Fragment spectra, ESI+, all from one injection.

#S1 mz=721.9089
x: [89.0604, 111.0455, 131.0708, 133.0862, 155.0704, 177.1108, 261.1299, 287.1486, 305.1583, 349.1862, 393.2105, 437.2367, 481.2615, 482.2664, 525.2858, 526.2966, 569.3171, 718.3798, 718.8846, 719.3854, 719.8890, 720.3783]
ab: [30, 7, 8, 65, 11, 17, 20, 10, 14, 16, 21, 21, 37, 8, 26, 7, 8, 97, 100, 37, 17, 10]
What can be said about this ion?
By mass alone: 155.0704 C8H11O3+, 131.0708 C6H11O3+, 89.0604 C4H9O2+. RT = 4.0 min

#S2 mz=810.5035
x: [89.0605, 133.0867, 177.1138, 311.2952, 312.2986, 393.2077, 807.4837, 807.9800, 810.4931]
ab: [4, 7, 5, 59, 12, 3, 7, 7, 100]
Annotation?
By mass alone: 89.0605 C4H9O2+. RT = 8.1 min

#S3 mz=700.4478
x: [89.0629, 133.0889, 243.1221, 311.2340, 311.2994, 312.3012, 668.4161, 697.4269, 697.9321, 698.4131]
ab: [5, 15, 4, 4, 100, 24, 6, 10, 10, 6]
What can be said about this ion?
Unassigned. RT = 8.2 min

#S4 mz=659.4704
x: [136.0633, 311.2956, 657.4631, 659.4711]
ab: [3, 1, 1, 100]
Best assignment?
The ion is C34H68NaO10+. This ion alone may not settle the call. RT = 9.0 min

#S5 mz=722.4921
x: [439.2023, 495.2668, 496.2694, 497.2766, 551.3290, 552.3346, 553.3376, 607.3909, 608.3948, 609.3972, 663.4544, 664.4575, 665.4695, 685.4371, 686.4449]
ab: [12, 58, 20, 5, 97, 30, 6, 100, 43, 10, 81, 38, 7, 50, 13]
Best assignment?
Unassigned. RT = 11.3 min

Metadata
Organism or sample type: Leptospira
Acquired on: maXis
Sample metadata: method: C18 LC-MS/MS positive mode, maXis; strain: Paris; medium: minimal medium
Project: Leptospira-media-test
MassIVE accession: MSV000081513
